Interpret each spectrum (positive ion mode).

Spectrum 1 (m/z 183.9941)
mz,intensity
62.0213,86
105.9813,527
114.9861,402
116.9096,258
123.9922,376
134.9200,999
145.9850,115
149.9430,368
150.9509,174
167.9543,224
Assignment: Likely inorganic or metal-containing ion. It comes off at 0.8 min.

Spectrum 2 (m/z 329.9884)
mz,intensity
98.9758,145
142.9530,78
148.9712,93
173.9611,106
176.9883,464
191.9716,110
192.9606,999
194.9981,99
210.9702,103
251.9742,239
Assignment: Likely inorganic or metal-containing ion. It comes off at 1.0 min.

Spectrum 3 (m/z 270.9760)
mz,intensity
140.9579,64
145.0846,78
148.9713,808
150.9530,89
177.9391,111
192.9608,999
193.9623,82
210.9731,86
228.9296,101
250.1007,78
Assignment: Likely inorganic or metal-containing ion. It comes off at 1.1 min.

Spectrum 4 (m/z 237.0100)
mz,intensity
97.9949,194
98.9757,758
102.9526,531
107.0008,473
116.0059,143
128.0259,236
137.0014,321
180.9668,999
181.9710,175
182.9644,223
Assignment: Ion formula probably C5H9N4O3S2+. Some main peaks are unassigned, so the spectrum may be mixed. It comes off at 1.4 min.

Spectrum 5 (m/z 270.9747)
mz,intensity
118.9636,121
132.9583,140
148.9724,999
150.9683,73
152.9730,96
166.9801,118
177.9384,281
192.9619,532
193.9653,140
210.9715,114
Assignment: Likely inorganic or metal-containing ion. It comes off at 1.4 min.

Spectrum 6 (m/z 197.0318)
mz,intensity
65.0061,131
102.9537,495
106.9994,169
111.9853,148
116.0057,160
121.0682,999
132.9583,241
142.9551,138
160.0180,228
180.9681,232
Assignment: Formula: undetermined. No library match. It comes off at 1.6 min.

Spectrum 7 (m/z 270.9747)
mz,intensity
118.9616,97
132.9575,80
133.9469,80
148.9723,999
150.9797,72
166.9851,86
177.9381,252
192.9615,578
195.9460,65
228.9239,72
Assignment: Likely inorganic or metal-containing ion. It comes off at 2.0 min.

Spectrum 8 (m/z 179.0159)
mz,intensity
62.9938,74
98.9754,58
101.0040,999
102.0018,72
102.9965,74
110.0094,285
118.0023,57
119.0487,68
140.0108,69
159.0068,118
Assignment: Ion formula probably C4H12NaO2S2+. This ion alone may not settle the call. It comes off at 2.1 min.
Peak assignments: 101.0040 = C2H6NaOS+ loss of C2H6OS

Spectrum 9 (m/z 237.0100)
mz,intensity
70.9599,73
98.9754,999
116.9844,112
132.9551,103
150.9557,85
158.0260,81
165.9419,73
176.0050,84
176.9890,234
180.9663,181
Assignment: Likely inorganic or metal-containing ion. This scan alone may not settle the call. It comes off at 2.2 min.

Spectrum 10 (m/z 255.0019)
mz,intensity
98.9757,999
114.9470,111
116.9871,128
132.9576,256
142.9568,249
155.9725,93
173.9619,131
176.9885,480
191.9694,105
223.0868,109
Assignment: Likely inorganic or metal-containing ion. It comes off at 2.5 min.

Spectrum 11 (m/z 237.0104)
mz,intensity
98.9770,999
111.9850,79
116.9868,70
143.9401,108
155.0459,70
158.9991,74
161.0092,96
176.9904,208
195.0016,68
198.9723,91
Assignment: Likely inorganic or metal-containing ion. This scan alone may not settle the call. It comes off at 2.9 min.

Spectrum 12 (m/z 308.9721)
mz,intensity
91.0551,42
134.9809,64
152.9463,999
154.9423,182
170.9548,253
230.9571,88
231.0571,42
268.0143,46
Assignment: Likely inorganic or metal-containing ion. It comes off at 2.9 min.

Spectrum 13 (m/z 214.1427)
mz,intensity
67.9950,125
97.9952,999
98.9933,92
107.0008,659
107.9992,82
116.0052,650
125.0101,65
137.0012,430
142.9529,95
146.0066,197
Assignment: Composition C11H20NO3+; not identified further. This scan alone may not settle the call. Some main peaks are unassigned, so the spectrum may be mixed. It comes off at 3.6 min.

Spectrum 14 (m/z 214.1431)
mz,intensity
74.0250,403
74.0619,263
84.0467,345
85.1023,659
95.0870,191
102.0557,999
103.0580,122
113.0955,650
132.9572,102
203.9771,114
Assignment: Ion formula probably C11H20NO3+. The call may need more than this one scan. It comes off at 4.0 min.

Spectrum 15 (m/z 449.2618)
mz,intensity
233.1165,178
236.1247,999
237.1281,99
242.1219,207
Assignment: Tentatively C7-HSL, CCCCCCC(=O)NC1CCOC1=O or a related isomer (C11H19NO3, [2M+Na]+). This ion alone may not settle the call. It comes off at 4.0 min.
Peak assignments: 233.1165 = C14H17O3+

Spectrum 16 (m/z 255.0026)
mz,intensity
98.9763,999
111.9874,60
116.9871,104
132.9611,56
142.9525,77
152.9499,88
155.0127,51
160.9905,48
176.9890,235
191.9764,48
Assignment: Likely inorganic or metal-containing ion. It comes off at 4.5 min.

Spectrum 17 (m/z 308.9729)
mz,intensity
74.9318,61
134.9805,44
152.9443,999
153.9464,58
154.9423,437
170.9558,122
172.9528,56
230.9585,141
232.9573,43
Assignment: Likely inorganic or metal-containing ion. It comes off at 4.8 min.

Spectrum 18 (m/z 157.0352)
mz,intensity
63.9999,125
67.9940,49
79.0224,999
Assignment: Ion formula probably C4H13O2S2+. The call may need more than this one scan. It comes off at 5.1 min.

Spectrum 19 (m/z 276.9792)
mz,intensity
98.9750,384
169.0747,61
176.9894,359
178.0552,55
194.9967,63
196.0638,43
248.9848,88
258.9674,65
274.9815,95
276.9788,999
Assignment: Losses from the precursor: CO to 248.9848. Formula: undetermined. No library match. It comes off at 5.3 min.

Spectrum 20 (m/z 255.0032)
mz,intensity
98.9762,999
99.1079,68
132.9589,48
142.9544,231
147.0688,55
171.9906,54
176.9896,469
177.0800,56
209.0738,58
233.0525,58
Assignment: Likely inorganic or metal-containing ion. It comes off at 5.6 min.

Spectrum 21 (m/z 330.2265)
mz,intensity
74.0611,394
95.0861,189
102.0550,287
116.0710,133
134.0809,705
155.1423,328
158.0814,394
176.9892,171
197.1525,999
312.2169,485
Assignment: Likely formula C17H31NO5 ([M+H]+, ion C17H32NO5+). It comes off at 5.7 min.
Peak assignments: 95.0861 = C7H11+; 102.0550 = C4H8NO2+; 116.0710 = C5H10NO2+; 134.0809 = C5H12NO3+; 155.1423 = C10H19O+; 158.0814 = C7H12NO3+; 312.2169 = C17H30NO4+ loss of H2O

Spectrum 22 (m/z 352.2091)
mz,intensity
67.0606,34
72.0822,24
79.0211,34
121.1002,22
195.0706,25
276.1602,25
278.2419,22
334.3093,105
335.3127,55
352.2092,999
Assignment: Composition C17H31NNaO5+; not identified further. This ion alone may not settle the call. It comes off at 5.7 min.

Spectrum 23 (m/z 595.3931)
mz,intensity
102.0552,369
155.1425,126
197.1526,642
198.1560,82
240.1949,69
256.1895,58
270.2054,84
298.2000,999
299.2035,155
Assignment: Composition C32H55N2O8+; not identified further. It comes off at 6.0 min.

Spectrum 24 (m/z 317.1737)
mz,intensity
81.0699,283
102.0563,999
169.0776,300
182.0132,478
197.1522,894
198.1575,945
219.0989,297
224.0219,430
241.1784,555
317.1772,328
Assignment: Ion formula probably C19H25O4+. The call may need more than this one scan. Some main peaks are unassigned, so the spectrum may be mixed. It comes off at 6.0 min.

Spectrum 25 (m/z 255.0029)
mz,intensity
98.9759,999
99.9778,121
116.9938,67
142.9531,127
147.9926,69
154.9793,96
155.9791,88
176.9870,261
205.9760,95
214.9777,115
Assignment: Likely inorganic or metal-containing ion. It comes off at 6.1 min.

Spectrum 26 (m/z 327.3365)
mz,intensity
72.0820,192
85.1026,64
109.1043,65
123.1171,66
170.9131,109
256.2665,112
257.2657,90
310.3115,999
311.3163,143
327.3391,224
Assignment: Likely formula C20H42N2O ([M+H]+, ion C20H43N2O+). It comes off at 6.1 min.
Chance of each structure for C20H42N2O [M+H]+: N-(2-aminoethyl)octadecanamide, CCCCCCCCCCCCCCCCCC(=O)NCCN: 12%; palmitoylputrescine, CCCCCCCCCCCCCCCC(=O)NCCCCN: 11%; something else: 77%
Peak assignments: 123.1171 = C9H15+; 310.3115 = C20H40NO+ loss of NH3; 327.3391 = C20H43N2O+ precursor

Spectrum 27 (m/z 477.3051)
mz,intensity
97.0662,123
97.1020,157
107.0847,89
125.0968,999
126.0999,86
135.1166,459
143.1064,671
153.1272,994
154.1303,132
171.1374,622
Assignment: Likely formula C24H44O9 ([M+H]+, ion C24H45O9+). It comes off at 6.5 min.
Chance of each structure for C24H44O9 [M+H]+: CCCCCCCC(CC(=O)O)OC(=O)CC(CCCCC)OC1OC(C)C(O)C(O)C1O: 18%; CCCCCCCC(CC(=O)OC(CCCCC)CC(=O)O)OC1OC(C)C(O)C(O)C1O (in silico): 7%; something else: 75%
Peak assignments: 97.1020 = C7H13+; 107.0847 = C8H11+; 125.0968 = C8H13O+; 135.1166 = C10H15+; 143.1064 = C8H15O2+; 153.1272 = C10H17O+; 171.1374 = C10H19O2+

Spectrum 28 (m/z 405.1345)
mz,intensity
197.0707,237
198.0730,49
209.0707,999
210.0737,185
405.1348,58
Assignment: Formula: undetermined. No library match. It comes off at 6.6 min.

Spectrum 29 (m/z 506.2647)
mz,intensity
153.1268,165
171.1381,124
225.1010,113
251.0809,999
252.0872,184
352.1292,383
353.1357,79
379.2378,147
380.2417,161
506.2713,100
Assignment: Formula: undetermined. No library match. It comes off at 6.7 min.

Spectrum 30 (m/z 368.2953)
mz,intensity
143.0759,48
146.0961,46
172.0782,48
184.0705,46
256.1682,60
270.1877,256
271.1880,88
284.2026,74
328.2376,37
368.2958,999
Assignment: Formula: undetermined. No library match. It comes off at 8.4 min.

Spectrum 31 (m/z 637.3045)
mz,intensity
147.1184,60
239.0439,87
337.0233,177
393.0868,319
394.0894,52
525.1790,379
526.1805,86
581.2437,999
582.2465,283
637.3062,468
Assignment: Ion formula probably C33H51O8P2+. It comes off at 8.7 min.
Chance of each structure for C33H50O8P2 [M+H]+: CC(C)(C)c1ccc(OP2(=O)OCC3(CO2)COP(=O)(Oc2ccc(C(C)(C)C)cc2C(C)(C)C)OC3)c(C(C)(C)C)c1: 47%; something else: 53%
Peak assignments: 239.0439 = C4H17O7P2+; 337.0233 = C11H15O8P2+; 393.0868 = C15H23O8P2+; 525.1790 = C25H35O8P2+; 581.2437 = C29H43O8P2+ loss of C4H8; 637.3062 = C33H51O8P2+ precursor

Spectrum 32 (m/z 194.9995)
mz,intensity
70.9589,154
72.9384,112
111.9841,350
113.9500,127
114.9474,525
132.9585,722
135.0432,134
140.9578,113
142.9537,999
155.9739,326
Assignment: Likely inorganic or metal-containing ion. It comes off at 13.7 min.

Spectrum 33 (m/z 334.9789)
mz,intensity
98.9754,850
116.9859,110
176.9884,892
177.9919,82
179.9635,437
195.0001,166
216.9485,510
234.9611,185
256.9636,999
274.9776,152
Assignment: Likely inorganic or metal-containing ion. It comes off at 13.7 min.

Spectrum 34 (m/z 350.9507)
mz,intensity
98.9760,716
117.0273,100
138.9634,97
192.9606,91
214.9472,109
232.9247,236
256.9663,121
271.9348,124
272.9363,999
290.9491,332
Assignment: Likely inorganic or metal-containing ion. It comes off at 13.7 min.

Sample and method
Acquired on: impact
This injection: setting: static 24-well plate, 37 C; time: 72 h; material: PA mix standards: phenazines, quinolones, homoserine lactones, rhamnolipids; run type: standard
Study: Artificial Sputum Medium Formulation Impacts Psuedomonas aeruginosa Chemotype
